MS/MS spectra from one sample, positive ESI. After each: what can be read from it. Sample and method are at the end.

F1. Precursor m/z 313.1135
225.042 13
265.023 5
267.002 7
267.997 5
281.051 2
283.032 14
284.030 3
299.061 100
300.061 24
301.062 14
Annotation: Reads as siloxane background ion. Confidence 0.95. Elutes at 7.1 min.

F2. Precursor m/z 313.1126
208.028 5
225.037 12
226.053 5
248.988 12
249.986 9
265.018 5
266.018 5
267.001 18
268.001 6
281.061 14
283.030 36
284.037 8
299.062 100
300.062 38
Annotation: Reads as siloxane background ion. Confidence 0.95. Elutes at 7.1 min.

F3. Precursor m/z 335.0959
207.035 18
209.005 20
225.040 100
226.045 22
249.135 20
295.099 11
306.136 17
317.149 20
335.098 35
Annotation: Reads as siloxane background ion. Confidence 0.95. Elutes at 7.1 min.

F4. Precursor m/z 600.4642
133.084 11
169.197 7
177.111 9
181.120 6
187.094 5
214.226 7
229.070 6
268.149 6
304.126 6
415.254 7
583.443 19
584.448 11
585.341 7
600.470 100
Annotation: Ion formula C30H66NO10+; adduct and structure open. A better scan would help confirm this. Elutes at 6.6 min.

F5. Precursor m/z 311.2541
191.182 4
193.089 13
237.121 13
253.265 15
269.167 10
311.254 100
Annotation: Ion formula C17H36NaO3+; adduct and structure open. Another ion of the same compound would help confirm this. Elutes at 7.0 min.

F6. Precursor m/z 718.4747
87.037 3
173.081 57 C8H13O4+
174.086 9
221.140 3 C10H21O5+
247.122 3
247.204 9 C17H27O+
251.037 3
273.219 4 C19H29O+
282.262 2
283.262 5 C18H35O2+
291.229 11 C19H31O2+
305.160 3 C14H25O7+
311.297 2
718.473 100 C37H68NO12+ (precursor)
Annotation: Tentative composition C37H68NO12+. Confidence 0.73. Elutes at 7.0 min.

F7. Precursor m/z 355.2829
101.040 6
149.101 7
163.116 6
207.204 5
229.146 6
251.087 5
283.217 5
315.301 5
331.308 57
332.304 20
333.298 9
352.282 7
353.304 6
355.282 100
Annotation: Tentative composition C21H39O4+. A better scan would help confirm this. Elutes at 7.0 min.

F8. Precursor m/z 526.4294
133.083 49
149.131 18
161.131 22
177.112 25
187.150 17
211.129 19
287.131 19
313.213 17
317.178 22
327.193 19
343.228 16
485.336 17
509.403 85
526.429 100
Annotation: Tentative composition C27H60NO8+. A better scan would help confirm this. Some main peaks are unassigned, so the spectrum may be mixed. Elutes at 6.9 min.

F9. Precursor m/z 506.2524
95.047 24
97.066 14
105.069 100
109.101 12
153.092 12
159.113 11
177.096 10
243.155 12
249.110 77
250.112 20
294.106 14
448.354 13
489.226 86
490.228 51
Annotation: Ion formula C30H36NO6+; adduct and structure open. A better scan would help confirm this. Elutes at 6.9 min.

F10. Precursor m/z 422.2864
109.067 5
177.114 5
209.137 4 C9H21O5+
222.158 5
224.096 4
228.160 100 C12H22NO3+
229.157 11
239.150 3
402.037 2
420.240 4
422.289 89 C22H41NNaO5+ (precursor)
Annotation: Tentative composition C22H41NNaO5+. Another ion of the same compound would help confirm this. Confidence 0.80. Elutes at 6.9 min.

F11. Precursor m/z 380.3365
97.069 8
107.067 6
133.084 5
133.108 8
195.122 8 C8H19O5+
196.122 4
222.036 7
243.035 7
257.247 12
307.178 7
319.156 9
363.308 100 C20H43O5+ loss of NH3
364.325 11
376.219 6
Annotation: Likely 3,6,9,12-Tetraoxatetracosan-1-ol, CCCCCCCCCCCCOCCOCCOCCOCCO or a close isomer (C20H42O5, [M+NH4]+). Confidence 0.81. Elutes at 6.6 min.
Possible structures for C20H42O5 [M+NH4]+ (probability): 3,6,9,12-Tetraoxatetracosan-1-ol, CCCCCCCCCCCCOCCOCCOCCOCCO: 81%; something else: 19%

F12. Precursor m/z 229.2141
81.071 16 C6H9+
93.070 15 C7H9+
97.064 13 C6H9O+
115.075 14 C6H11O2+
139.111 10
149.134 8
167.144 6 C11H19O+ loss of C3H10O
177.161 11
205.015 11
229.215 100 C14H29O2+ (precursor)
Annotation: C14H29O2+; most likely C14H28O2 as [M+H]+. No structure assigned. A better scan would help confirm this. Confidence 0.77. Elutes at 6.9 min.
Possible structures for C14H28O2 [M+H]+ (probability): Ethyl dodecanoate, CCCCCCCCCCCC(=O)OCC: 23%; Dodecyl acetate, CCCCCCCCCCCCOC(C)=O: 7%; Myristic acid, CCCCCCCCCCCCCC(=O)O: 3%; something else: 67%

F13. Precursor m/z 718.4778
89.058 5 C4H9O2+
101.059 3
129.053 3
133.087 3
165.087 4
173.081 100 C8H13O4+
174.083 12
247.209 15
248.206 4
283.259 3
291.232 17 C19H31O2+
292.229 6
305.159 3
318.249 3
Annotation: Tentative composition C37H68NO12+. A better scan would help confirm this. Confidence 0.71. Elutes at 7.0 min.

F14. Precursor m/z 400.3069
95.085 8 C7H11+
172.095 8 C8H14NO3+
173.140 8
175.146 8
186.150 7
214.136 6
228.160 100 C12H22NO3+
272.254 6
285.252 11
296.287 7
340.295 6
368.277 11 C21H38NO4+ loss of CH4O
397.202 5
400.303 30 C22H42NO5+ (precursor)
Annotation: Tentative composition C22H42NO5+. A better scan would help confirm this. Confidence 0.77. Elutes at 6.9 min.

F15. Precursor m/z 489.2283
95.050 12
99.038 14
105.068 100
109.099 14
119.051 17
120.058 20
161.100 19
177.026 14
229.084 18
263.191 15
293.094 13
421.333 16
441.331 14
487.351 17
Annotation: Tentative composition C30H33O6+. Another ion of the same compound would help confirm this. Some main peaks are unassigned, so the spectrum may be mixed. Elutes at 6.9 min.

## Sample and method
Sample origin: Homo sapiens
Acquired on: maXis
Preparation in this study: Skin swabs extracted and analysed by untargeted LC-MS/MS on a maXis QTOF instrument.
Clinical group: healthy
Material: skin swab
Study: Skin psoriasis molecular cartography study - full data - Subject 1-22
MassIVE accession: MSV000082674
